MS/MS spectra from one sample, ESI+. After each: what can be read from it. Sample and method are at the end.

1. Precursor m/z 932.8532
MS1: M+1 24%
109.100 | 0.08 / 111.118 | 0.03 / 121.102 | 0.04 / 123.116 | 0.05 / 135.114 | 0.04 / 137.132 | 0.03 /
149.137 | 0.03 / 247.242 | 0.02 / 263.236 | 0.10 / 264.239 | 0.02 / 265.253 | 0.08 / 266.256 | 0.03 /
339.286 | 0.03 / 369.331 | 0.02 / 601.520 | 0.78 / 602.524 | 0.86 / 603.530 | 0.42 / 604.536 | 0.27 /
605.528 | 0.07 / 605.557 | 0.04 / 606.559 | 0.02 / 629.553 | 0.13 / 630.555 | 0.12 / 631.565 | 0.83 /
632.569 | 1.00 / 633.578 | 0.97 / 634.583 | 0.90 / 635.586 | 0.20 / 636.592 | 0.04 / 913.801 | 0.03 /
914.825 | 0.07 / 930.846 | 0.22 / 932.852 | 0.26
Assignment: Ion formula probably C59H112NO6+. What was isolated is the M+2 isotope of that ion. Retention time: 589 s. Collision energy 20.

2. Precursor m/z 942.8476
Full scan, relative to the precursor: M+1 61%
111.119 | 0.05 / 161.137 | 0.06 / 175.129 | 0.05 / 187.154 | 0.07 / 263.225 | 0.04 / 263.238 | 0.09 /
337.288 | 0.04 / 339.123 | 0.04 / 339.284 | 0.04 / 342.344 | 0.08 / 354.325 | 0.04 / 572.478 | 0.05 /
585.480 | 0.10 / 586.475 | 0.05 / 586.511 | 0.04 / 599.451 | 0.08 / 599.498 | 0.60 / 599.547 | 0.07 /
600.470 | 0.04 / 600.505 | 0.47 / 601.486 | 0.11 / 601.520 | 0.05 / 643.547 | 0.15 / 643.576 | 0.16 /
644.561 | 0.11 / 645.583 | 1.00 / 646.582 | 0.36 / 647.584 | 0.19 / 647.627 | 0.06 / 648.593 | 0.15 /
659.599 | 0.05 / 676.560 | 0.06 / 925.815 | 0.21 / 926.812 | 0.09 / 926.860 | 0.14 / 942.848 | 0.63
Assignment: Ion formula C60H112NO6+; adduct and structure open. This scan alone may not settle the call. Retention time: 589 s. Collision energy 20.

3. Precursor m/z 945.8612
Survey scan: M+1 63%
121.098 | 0.18 "C4H13N2O2+" / 127.152 | 0.05 / 135.117 | 0.09 "C10H15+" / 135.164 | 0.37 / 136.120 | 0.09 / 163.146 | 0.05 /
264.243 | 0.05 / 599.489 | 0.04 / 599.515 | 0.11 / 600.488 | 0.12 / 600.518 | 0.05 / 601.444 | 0.04 /
601.520 | 0.14 "C39H69O4+" / 603.526 | 0.05 "C38H69NO4+•" / 631.576 | 0.06 "C40H75N2O3+" / 634.567 | 0.07 "C39H74N2O4+•" / 646.593 | 0.11 "C42H78O4+•" / 647.527 | 0.06 "C40H71O6+" /
647.593 | 0.15 "C37H79N2O6+" / 647.622 | 0.13 / 648.616 | 0.13 / 649.604 | 0.07 / 650.585 | 0.07 / 759.653 | 0.06 "C48H87O6+" /
890.487 | 0.05 / 909.813 | 0.07 "C59H107NO5+•" / 927.806 | 0.31 / 943.879 | 0.10 / 945.872 | 1.00
Assignment: Ion formula C59H113N2O6+; adduct and structure open. Another ion of the same compound would help confirm this. Retention time: 590 s. Collision energy 20.

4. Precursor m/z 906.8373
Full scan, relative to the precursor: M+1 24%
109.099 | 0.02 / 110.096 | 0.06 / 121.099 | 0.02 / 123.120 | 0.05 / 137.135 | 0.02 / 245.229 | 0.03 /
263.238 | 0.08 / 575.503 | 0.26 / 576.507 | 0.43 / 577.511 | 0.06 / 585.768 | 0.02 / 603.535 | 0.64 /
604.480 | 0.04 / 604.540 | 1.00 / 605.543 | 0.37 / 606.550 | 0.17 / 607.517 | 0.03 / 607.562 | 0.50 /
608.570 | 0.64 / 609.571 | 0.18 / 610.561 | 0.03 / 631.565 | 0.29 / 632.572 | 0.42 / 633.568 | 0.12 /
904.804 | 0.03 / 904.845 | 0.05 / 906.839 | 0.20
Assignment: Ion formula probably C57H110NO6+. Retention time: 591 s. Collision energy 20.

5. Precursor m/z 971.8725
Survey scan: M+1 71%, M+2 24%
111.120 | 0.12 / 161.131 | 0.19 / 179.157 | 0.13 / 243.217 | 0.18 / 246.231 | 0.11 / 261.216 | 0.34 "C13H29N2O3+" /
262.227 | 0.27 / 263.224 | 0.10 "C17H29NO+•" / 264.248 | 0.12 / 299.221 | 0.09 "C17H31O4+" / 317.258 | 0.10 "C20H33N2O+" / 319.262 | 0.30 "C21H35O2+" /
338.272 | 0.21 "C23H34N2+•" / 366.276 | 0.10 / 408.469 | 0.10 / 412.379 | 0.18 "C25H50NO3+" / 412.401 | 0.23 / 462.324 | 0.15 /
597.490 | 0.23 / 598.422 | 0.10 / 598.483 | 0.74 / 599.487 | 0.22 / 600.129 | 0.29 / 601.507 | 0.10 /
631.596 | 0.10 "C37H79N2O5+" / 671.607 | 0.18 "C43H79N2O3+" / 672.614 | 0.18 "C40H82NO6+" / 672.654 | 0.15 / 673.586 | 1.00 "C42H77N2O4+" / 674.598 | 0.17 "C42H78N2O4+•" /
674.619 | 0.41 / 675.615 | 0.57 "C43H81NO4+•" / 675.670 | 0.14 "C48H85N+•" / 953.875 | 0.23 / 969.827 | 0.58 / 969.910 | 0.18
Assignment: Ion formula probably C61H115N2O6+. Another ion of the same compound would help confirm this. Retention time: 591 s. Collision energy 20.

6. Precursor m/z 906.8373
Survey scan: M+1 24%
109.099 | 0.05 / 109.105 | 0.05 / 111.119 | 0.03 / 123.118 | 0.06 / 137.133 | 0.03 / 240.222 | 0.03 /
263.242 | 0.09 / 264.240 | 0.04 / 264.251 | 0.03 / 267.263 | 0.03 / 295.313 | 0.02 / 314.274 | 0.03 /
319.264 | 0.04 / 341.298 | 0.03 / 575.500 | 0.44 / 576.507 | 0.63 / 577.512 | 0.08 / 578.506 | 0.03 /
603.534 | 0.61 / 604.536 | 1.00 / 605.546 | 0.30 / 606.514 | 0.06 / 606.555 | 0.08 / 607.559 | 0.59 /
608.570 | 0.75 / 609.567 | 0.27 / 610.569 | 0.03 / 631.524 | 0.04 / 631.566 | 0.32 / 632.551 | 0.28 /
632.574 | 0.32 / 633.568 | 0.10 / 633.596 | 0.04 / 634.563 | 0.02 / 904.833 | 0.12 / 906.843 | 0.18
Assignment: Ion formula C57H110NO6+; adduct and structure open. What was isolated is the M+2 isotope of that ion. Retention time: 591 s. Collision energy 20.

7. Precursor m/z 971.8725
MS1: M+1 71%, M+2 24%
109.097 | 0.10 / 133.099 | 0.11 / 173.133 | 0.07 "C13H17+" / 190.154 | 0.12 / 215.167 | 0.20 "C15H21N+•" / 243.209 | 0.09 /
261.220 | 0.18 "C18H29O+" / 262.225 | 0.12 / 280.828 | 0.39 / 302.259 | 0.09 / 316.228 | 0.13 "C20H30NO2+" / 524.445 | 0.07 /
597.492 | 0.18 / 598.478 | 0.26 / 598.511 | 0.15 "C38H66N2O3+•" / 599.463 | 0.13 / 599.490 | 0.78 "C38H65NO4+•" / 599.519 | 0.16 /
671.584 | 0.10 / 671.617 | 0.09 "C41H83O6+" / 672.579 | 0.16 "C42H76N2O4+•" / 672.611 | 0.21 "C40H82NO6+" / 673.598 | 0.40 "C43H79NO4+•" / 673.633 | 0.12 "C41H85O6+" /
674.616 | 1.00 / 675.624 | 0.57 "C39H83N2O6+" / 675.644 | 0.19 "C43H83N2O3+" / 676.588 | 0.08 "C42H78NO5+" / 687.599 | 0.34 "C43H79N2O4+" / 853.085 | 0.10 /
952.772 | 0.17 / 952.849 | 0.11 / 953.846 | 0.28 "C61H111NO6+•" / 969.828 | 0.26 / 969.884 | 0.22 / 971.879 | 0.43 "C61H115N2O6+ (precursor)"
Assignment: Ion formula probably C61H115N2O6+. Another ion of the same compound would help confirm this. Retention time: 592 s. Collision energy 20.

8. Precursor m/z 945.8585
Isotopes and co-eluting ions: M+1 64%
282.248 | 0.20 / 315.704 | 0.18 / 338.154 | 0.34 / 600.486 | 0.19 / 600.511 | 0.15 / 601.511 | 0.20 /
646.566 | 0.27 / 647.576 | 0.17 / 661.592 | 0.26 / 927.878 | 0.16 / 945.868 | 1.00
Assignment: Ion formula C59H113N2O6+; adduct and structure open. Another ion of the same compound would help confirm this. Retention time: 592 s. Collision energy 20.

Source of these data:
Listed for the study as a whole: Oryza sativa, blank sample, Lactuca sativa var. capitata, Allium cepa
MS platform: Waters Xevo G2 Q-Tof
Sample metadata: organism: Glycine max; cultivar: Tanbaguro; tissue: seed
Dataset: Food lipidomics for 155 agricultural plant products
